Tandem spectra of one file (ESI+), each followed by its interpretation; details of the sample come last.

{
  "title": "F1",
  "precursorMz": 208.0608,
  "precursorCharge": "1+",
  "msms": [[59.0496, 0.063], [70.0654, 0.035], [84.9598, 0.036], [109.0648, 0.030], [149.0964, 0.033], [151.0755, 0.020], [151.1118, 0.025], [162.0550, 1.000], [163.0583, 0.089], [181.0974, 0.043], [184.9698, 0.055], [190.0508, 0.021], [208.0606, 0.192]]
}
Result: C10H10NO4+; most likely C10H9NO4 as [M+H]+. No structure assigned. RT = 1.9 min.
Peak formulas, by exact mass: 208.0606: C10H10NO4+ (precursor) | 162.0550: C9H8NO2+ (CH2O2 lost)

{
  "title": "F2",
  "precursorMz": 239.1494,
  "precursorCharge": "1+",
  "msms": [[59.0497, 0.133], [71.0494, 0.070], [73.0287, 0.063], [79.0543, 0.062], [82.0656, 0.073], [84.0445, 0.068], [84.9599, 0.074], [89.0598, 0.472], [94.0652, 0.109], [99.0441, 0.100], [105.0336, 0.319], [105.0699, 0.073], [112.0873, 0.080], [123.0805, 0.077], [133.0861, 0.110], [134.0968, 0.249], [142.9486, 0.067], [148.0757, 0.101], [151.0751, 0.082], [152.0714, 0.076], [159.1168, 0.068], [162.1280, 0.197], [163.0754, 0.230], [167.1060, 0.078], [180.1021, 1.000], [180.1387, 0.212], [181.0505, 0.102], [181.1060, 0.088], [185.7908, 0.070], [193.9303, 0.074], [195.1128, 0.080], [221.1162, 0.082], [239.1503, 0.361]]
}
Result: Ion formula probably C10H23O6+. May be an in-source fragment. Some main peaks are unassigned, so the spectrum may be mixed. RT = 1.9 min

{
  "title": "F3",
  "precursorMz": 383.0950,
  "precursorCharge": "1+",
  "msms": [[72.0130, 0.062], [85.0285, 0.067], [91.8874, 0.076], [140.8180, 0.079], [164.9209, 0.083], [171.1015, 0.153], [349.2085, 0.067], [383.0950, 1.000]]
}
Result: Ion formula probably C15H20NaO10+. A better scan would help confirm this. RT = 1.9 min

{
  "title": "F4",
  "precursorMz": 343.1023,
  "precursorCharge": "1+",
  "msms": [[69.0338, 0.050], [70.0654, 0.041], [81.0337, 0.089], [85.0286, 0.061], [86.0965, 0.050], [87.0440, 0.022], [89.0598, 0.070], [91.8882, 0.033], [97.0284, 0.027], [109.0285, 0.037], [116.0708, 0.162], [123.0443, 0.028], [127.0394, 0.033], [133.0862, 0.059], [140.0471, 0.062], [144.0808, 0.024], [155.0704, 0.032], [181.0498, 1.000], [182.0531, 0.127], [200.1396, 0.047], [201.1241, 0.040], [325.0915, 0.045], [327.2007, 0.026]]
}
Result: Tentatively COc1cc(C(=O)OCC2OC(O)C(O)C(O)C2O)cc(OC)c1O or a related isomer (C15H20O10, [M+H-H2O]+). RT = 1.9 min.
Possible structures (probability): COc1cc(C(=O)OCC2OC(O)C(O)C(O)C2O)cc(OC)c1O as [M+H-H2O]+ 38% | Benzoic acid + 1O, 2MeO, O-Hex, COc1cc(C(=O)OC2OC(CO)C(O)C(O)C2O)cc(OC)c1O as [M+H-H2O]+ 4% | COc1cc2cc(OC)c1OC1OC(COC2=O)C(O)C(O)C1O as [M+H]+ 3% | something else 55%
Peak formulas, by exact mass: 325.0915: C15H17O8+ (H2O lost) | 181.0498: C9H9O4+ | 133.0862: C6H13O3+ | 89.0598: C4H9O2+ | 85.0286: C4H5O2+ | 81.0337: C5H5O+ | 69.0338: C4H5O+

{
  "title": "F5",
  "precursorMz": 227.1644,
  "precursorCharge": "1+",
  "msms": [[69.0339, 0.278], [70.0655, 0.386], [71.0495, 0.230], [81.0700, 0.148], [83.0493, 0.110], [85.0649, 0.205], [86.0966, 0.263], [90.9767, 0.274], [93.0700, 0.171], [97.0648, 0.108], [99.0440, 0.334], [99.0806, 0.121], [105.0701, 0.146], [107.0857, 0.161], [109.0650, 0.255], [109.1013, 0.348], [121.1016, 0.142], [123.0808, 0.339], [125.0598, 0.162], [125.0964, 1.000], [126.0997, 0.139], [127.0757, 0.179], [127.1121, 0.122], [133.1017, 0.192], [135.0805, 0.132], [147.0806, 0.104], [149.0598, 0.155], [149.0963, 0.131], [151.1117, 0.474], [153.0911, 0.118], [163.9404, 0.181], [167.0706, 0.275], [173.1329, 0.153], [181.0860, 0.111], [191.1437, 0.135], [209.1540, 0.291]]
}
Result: Precursor loses H2O to 209.1540, 2 H2O to 191.1437, 3 H2O to 173.1329. Small ions: 153.0911 C9H13O2+, 151.1117 C10H15O+, 127.1121 C8H15O+, 127.0757 C7H11O2+, 125.0964 C8H13O+, 125.0598 C7H9O2+, 123.0808 C8H11O+, 121.1016 C9H13+, 109.1013 C8H13+, 109.0650 C7H9O+, 107.0857 C8H11+, 99.0806 C6H11O+, 99.0440 C5H7O2+, 97.0648 C6H9O+, 93.0700 C7H9+, 85.0649 C5H9O+, 83.0493 C5H7O+, 81.0700 C6H9+, 71.0495 C4H7O+, 69.0339 C4H5O+. RT = 1.9 min

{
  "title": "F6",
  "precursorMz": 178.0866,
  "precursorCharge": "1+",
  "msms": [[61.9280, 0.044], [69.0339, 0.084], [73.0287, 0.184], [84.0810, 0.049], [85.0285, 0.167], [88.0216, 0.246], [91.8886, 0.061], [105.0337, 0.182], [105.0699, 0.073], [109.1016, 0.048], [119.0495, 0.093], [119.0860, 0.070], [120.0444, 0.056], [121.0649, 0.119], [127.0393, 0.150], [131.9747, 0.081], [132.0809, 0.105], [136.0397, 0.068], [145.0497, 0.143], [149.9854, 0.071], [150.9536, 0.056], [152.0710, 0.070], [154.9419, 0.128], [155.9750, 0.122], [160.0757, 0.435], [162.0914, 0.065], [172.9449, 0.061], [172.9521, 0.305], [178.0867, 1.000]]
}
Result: Precursor loses H2O to 160.0757, C3H6 to 136.0397, CH2O2 to 132.0809. Small ions: 152.0710 C8H10NO2+, 132.0809 C9H10N+, 121.0649 C8H9O+, 119.0860 C9H11+, 105.0699 C8H9+, 85.0285 C4H5O2+, 84.0810 C5H10N+, 73.0287 C3H5O2+, 69.0339 C4H5O+. RT = 1.9 min

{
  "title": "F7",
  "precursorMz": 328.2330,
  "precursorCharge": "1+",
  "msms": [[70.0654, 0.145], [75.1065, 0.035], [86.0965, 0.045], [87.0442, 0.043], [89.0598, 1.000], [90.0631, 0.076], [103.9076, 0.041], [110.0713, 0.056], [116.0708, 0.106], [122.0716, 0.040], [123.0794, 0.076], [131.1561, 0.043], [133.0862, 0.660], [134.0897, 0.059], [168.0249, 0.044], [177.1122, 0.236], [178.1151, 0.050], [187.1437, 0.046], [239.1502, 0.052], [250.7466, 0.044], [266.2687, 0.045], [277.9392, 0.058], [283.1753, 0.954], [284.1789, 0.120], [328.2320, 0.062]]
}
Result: Tentatively CCOCCOCCOCCOCCOCCOCCO (C14H30O7, [M+NH4]+). Class: Organooxygen compounds. RT = 1.9 min.
Possible structures for C14H30O7 [M+NH4]+ (probability): CCOCCOCCOCCOCCOCCOCCO 60% | something else 40%
Peak formulas, by exact mass: 328.2320: C14H34NO7+ (precursor) | 283.1753: C12H27O7+ (C2H7N lost) | 177.1122: C8H17O4+ | 133.0862: C6H13O3+ | 89.0598: C4H9O2+ | 87.0442: C4H7O2+

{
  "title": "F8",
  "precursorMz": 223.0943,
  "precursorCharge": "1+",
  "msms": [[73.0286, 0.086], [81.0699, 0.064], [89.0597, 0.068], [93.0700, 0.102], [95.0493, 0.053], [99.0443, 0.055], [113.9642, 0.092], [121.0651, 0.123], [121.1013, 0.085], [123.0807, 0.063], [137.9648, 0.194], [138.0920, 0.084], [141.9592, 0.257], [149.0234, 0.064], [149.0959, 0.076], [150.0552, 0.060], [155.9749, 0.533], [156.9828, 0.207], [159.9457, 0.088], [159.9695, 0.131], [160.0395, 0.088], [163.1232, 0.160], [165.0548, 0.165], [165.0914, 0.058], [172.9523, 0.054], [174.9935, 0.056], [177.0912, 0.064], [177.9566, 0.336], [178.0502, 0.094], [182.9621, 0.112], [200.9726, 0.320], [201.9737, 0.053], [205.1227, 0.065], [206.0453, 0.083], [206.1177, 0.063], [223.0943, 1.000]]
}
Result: Ion formula probably C10H16NaO4+. A better scan would help confirm this. Some main peaks are unassigned, so the spectrum may be mixed. RT = 1.9 min

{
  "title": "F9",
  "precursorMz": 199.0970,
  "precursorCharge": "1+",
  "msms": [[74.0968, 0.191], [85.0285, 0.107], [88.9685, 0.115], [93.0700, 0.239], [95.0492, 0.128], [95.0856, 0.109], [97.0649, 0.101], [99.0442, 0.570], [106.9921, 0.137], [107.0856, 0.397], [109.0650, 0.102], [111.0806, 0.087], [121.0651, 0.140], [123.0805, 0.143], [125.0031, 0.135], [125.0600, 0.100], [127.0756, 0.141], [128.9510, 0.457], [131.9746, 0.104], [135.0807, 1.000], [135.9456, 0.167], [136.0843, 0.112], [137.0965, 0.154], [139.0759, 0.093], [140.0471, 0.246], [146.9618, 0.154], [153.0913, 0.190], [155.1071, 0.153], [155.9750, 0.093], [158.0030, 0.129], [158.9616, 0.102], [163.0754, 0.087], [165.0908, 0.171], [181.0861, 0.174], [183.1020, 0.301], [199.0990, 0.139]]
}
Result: Ion formula C10H15O4+; adduct and structure open. A better scan would help confirm this. RT = 1.9 min.
Peak formulas, by exact mass: 199.0990: C10H15O4+ (precursor) | 181.0861: C10H13O3+ (H2O lost) | 163.0754: C10H11O2+ (2 H2O lost) | 155.1071: C9H15O2+ (CO2 lost) | 153.0913: C9H13O2+ (CH2O2 lost) | 140.0471: C7H8O3+• | 139.0759: C8H11O2+ (C2H4O2 lost) | 137.0965: C9H13O+ (CH2O3 lost) | 135.0807: C9H11O+ (CH2O2 + H2O lost) | 127.0756: C7H11O2+ (C3H4O2 lost) | 125.0600: C7H9O2+ (C3H6O2 lost) | 123.0805: C8H11O+ (C2H4O3 lost) | 121.0651: C8H9O+ (C2H6O3 lost) | 111.0806: C7H11O+ (C3H4O3 lost) | 109.0650: C7H9O+ (C3H6O3 lost) | 107.0856: C8H11+ (C2H4O4 lost) | 99.0442: C5H7O2+ | 97.0649: C6H9O+ | 95.0856: C7H11+ | 95.0492: C6H7O+ | 93.0700: C7H9+ | 85.0285: C4H5O2+

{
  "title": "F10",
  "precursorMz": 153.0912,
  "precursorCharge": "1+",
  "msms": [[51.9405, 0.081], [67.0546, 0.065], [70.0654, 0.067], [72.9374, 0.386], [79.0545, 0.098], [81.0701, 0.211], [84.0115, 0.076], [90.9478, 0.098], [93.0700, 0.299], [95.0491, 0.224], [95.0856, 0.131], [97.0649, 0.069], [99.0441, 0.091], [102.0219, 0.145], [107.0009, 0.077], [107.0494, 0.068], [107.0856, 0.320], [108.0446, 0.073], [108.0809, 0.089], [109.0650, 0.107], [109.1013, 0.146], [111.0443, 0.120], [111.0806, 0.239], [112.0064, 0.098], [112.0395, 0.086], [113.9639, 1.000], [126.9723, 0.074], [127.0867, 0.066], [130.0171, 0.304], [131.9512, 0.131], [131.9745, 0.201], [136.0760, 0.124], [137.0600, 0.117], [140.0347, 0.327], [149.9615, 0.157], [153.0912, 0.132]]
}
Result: C9H13O2+; most likely C9H12O2 as [M+H]+. No structure assigned. Some main peaks are unassigned, so the spectrum may be mixed. RT = 1.9 min

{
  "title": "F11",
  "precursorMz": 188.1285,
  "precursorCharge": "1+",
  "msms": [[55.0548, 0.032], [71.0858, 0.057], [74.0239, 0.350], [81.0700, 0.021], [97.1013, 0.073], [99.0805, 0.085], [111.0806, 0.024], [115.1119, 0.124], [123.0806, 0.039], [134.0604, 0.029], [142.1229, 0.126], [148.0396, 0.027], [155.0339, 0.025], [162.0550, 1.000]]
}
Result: Ion formula C9H18NO3+; adduct and structure open. Some main peaks are unassigned, so the spectrum may be mixed. RT = 1.9 min

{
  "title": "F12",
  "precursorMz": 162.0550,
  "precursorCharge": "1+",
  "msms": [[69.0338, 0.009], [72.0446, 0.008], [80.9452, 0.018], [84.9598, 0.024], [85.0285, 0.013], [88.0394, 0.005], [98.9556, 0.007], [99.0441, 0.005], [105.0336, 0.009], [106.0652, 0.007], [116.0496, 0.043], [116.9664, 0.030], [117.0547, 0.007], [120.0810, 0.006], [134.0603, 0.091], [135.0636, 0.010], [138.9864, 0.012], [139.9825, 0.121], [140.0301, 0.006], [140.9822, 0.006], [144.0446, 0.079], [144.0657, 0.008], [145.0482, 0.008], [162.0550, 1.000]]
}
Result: Ion formula C9H8NO2+; adduct and structure open. May be an in-source fragment. RT = 1.9 min.
Peak formulas, by exact mass: 162.0550: C9H8NO2+ (precursor) | 144.0446: C9H6NO+ (H2O lost) | 134.0603: C8H8NO+ (CO lost) | 116.0496: C8H6N+ (CH2O2 lost) | 106.0652: C7H8N+ (C2O2 lost) | 105.0336: C7H5O+ (C2H3NO lost) | 85.0285: C4H5O2+ (C5H3N lost) | 69.0338: C4H5O+ (C5H3NO lost)

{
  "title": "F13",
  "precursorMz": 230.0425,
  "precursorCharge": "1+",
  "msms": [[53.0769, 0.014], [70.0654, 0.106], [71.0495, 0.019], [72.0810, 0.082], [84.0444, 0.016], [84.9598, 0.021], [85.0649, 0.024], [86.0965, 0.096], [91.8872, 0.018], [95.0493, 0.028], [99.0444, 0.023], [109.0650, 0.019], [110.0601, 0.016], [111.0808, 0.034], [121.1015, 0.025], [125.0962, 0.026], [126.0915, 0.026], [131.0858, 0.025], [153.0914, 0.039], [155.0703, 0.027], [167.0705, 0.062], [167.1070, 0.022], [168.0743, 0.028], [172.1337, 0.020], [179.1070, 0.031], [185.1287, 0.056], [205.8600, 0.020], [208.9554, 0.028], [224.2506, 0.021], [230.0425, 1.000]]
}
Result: Ion formula C10H9NNaO4+; adduct and structure open. Another ion of the same compound would help confirm this. RT = 1.9 min

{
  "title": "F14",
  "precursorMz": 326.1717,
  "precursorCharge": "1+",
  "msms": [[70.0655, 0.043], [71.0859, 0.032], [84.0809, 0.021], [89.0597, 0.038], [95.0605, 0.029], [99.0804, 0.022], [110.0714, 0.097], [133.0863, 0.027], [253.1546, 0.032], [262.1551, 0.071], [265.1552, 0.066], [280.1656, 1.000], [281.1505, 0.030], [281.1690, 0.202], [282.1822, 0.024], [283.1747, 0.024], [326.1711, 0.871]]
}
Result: C15H24N3O5+; most likely C15H23N3O5 as [M+H]+. No structure assigned. RT = 1.9 min.
Possible structures for C15H23N3O5 [M+H]+ (probability): O=C(O)CCCCCCCC(=O)NC(Cc1cnc[nH]1)C(=O)O (in silico) 20% | something else 80%
Peak formulas, by exact mass: 326.1711: C15H24N3O5+ (precursor) | 280.1656: C14H22N3O3+ (CH2O2 lost) | 265.1552: C14H21N2O3+ (CH3NO2 lost) | 262.1551: C14H20N3O2+ (CH2O2 + H2O lost) | 110.0714: C5H8N3+ | 70.0655: C4H8N+

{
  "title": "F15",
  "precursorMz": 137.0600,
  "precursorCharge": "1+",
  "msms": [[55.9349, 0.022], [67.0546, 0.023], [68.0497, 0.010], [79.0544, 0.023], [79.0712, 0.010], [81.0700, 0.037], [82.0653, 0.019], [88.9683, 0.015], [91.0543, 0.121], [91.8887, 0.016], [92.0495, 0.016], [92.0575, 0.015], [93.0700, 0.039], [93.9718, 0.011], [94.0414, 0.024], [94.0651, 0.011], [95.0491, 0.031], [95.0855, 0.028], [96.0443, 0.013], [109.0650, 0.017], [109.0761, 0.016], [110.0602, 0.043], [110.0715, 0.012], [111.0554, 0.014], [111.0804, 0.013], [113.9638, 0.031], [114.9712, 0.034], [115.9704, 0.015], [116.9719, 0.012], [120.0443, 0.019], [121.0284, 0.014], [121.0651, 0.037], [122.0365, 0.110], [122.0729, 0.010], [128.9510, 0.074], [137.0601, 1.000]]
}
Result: Ion formula C8H9O2+; adduct and structure open. May be an in-source fragment. RT = 2.0 min

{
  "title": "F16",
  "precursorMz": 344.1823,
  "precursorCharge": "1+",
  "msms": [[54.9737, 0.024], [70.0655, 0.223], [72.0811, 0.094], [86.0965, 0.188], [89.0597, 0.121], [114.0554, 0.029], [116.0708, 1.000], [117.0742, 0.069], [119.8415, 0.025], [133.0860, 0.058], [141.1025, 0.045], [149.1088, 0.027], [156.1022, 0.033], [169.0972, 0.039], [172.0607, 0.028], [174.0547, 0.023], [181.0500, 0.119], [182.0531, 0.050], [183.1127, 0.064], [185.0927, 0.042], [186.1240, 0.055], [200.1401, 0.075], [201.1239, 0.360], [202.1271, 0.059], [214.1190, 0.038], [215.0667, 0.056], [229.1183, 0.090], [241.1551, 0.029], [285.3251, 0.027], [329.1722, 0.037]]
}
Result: Tentatively Asp-Ile-Pro, CCC(C)C(NC(=O)C(N)CC(=O)O)C(=O)N1CCCC1C(=O)O or a related isomer (C15H25N3O6, [M+H]+). RT = 2.0 min.
Possible structures for C15H25N3O6 [M+H]+ (probability): Asp-Ile-Pro, CCC(C)C(NC(=O)C(N)CC(=O)O)C(=O)N1CCCC1C(=O)O 55% | Asp-Leu-Pro, CC(C)CC(NC(=O)C(N)CC(=O)O)C(=O)N1CCCC1C(=O)O 5% | something else 40%
Peak formulas, by exact mass: 229.1183: C10H17N2O4+ | 215.0667: C8H11N2O5+ | 201.1239: C9H17N2O3+ | 200.1401: C9H18N3O2+ | 186.1240: C8H16N3O2+ | 185.0927: C8H13N2O3+ | 183.1127: C9H15N2O2+ | 181.0500: C9H9O4+ | 141.1025: C7H13N2O+ | 133.0860: C6H13O3+ | 116.0708: C5H10NO2+ | 89.0597: C4H9O2+ | 86.0965: C5H12N+ | 72.0811: C4H10N+ | 70.0655: C4H8N+

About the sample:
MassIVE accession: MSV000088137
